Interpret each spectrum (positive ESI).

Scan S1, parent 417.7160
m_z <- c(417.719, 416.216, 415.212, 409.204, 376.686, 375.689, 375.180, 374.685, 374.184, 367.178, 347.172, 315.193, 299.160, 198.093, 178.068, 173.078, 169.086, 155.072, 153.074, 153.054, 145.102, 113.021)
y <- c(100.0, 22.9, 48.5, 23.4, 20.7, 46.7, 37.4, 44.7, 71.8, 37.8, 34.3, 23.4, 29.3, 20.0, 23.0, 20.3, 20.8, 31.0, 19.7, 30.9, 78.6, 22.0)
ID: Low-mass fragments fit 145.102 C11H13+. It comes off at 6.8 min.

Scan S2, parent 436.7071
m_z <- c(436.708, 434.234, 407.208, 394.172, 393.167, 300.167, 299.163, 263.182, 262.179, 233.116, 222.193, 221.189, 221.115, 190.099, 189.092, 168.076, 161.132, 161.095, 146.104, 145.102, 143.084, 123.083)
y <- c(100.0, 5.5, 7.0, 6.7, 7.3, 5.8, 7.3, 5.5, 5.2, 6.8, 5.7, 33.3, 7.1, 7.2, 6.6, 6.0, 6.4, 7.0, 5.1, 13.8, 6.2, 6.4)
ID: Low-mass fragments fit 168.076 C7H10N3O2+, 161.132 C12H17+, 145.102 C11H13+. It comes off at 6.8 min.

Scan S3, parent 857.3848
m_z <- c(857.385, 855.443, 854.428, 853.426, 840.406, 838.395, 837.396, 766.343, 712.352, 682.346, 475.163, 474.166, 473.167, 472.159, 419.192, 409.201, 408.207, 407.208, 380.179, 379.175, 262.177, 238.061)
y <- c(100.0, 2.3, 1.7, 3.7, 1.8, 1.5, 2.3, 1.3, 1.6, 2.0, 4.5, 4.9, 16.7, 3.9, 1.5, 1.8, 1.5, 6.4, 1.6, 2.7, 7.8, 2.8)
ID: No annotation. It comes off at 6.8 min.

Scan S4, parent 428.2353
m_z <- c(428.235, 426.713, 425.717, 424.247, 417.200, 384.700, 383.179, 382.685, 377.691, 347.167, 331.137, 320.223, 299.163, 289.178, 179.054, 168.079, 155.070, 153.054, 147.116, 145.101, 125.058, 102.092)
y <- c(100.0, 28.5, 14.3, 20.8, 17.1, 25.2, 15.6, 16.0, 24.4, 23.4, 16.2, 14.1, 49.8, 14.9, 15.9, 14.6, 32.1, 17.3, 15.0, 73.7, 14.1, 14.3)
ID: Neutral losses: C2H7N to 383.179. Low-mass fragments fit 145.101 C11H13+. It comes off at 6.9 min.

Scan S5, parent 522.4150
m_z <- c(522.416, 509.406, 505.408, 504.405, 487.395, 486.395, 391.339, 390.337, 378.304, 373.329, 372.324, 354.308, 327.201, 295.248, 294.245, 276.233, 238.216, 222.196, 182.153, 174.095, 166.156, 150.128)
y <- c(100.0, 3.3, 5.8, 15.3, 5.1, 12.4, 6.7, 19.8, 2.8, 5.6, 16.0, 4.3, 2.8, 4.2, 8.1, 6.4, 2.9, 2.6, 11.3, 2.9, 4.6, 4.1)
label <- c("C31H56NO5+ precursor", "C30H55NO5+•", NA, "C31H54NO4+ (loss of H2O)", NA, "C31H52NO3+ (loss of 2 H2O)", NA, "C25H44NO2+ (loss of C6H12O3)", NA, NA, "C25H42NO+ (loss of C6H14O4)", NA, NA, NA, NA, "C18H30NO+", "C15H28NO+", NA, "C11H20NO+", NA, NA, "C10H16N+")
ID: Ion C31H56NO5+, likely [M+H]+ of C31H55NO5; structure open. (p = 0.88). It comes off at 6.9 min.

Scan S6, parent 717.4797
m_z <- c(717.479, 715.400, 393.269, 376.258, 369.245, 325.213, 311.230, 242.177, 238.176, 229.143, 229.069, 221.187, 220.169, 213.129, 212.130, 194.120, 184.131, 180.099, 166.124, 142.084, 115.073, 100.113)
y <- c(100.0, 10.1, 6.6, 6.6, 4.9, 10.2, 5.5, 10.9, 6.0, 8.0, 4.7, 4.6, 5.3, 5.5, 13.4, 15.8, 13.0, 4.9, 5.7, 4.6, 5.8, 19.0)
label <- c("C39H65N4O8+ precursor", NA, "C17H37N4O6+", "C21H34N3O3+", NA, "C17H29N2O4+", "C12H31N4O5+", "C16H22N2+•", "C9H24N3O4+", "C12H21O4+", NA, "C10H25N2O3+", "C14H22NO+", NA, "C14H16N2+•", NA, NA, "C5H14N3O4+", NA, NA, NA, "C6H14N+")
ID: Ion C39H65N4O8+, likely [M+H]+ of C39H64N4O8; structure open. (p = 0.75). It comes off at 6.9 min.
Chance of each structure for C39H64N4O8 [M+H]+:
  38% Veraguamide E, C#CCCCC1OC(=O)C(C(C)C)N(C)C(=O)C2CCCN2C(=O)C(C(C)CC)OC(=O)C(C(C)CC)N(C)C(=O)C(C(C)CC)NC(=O)C1C
  12% C#CCCCC1OC(=O)C(C(C)CC)N(C)C(=O)C2CCCN2C(=O)C(C(C)CC)OC(=O)C(C(C)CC)N(C)C(=O)C(C(C)C)NC(=O)C1C
  50% something else

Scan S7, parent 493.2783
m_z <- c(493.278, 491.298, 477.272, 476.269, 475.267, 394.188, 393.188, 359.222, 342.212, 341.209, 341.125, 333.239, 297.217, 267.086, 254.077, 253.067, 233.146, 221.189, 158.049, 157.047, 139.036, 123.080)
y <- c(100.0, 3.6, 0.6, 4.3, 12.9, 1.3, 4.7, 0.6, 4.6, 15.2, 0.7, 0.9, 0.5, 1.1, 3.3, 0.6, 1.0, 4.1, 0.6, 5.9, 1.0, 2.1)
label <- c("C25H42NaO8+ precursor", NA, NA, NA, "C25H40NaO7+ (loss of H2O)", NA, "C19H30NaO7+ (loss of C6H12O)", "C22H31O4+ (loss of C3H11NaO4)", NA, NA, NA, "C19H34NaO3+ (loss of C6H8O5)", NA, "C13H15O6+", NA, NA, NA, NA, NA, "C5H10NaO4+", "C5H8NaO3+", "C8H11O+")
ID: Ion C25H42NaO8+, likely [M+Na]+ of C25H42O8; structure open. (p = 0.82). It comes off at 6.9 min.
Chance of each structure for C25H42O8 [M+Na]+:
  16% CCCCCC(O)C=CC1C(=O)CC(O)C1CCCCCCC(=O)OC(CO)COC(C)=O
  13% CCCCCC(O)C=CC1C(=O)CC(O)C1CCCCCCC(=O)OCC(CO)OC(C)=O
  10% CCCCCC(O)C=CC1C(=O)CC(O)C1CCCCCCC(=O)OCC(O)COC(C)=O
  61% something else

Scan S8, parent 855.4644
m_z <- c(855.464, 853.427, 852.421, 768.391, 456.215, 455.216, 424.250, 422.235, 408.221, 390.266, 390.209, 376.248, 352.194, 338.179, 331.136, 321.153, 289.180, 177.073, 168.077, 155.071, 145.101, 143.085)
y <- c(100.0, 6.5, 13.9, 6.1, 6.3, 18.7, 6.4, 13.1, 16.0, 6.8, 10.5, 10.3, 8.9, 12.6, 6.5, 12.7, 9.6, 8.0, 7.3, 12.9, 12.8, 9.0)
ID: Low-mass fragments fit 155.071 C8H11O3+, 145.101 C11H13+, 143.085 C11H11+. It comes off at 6.9 min.

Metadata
Source: Cyanobacteria
Mass spectrometer: maXis
Study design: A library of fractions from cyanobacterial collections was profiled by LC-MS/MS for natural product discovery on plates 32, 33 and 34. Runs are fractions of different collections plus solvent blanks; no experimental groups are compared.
Data set: Cyanobacteria Plate 32 33 34
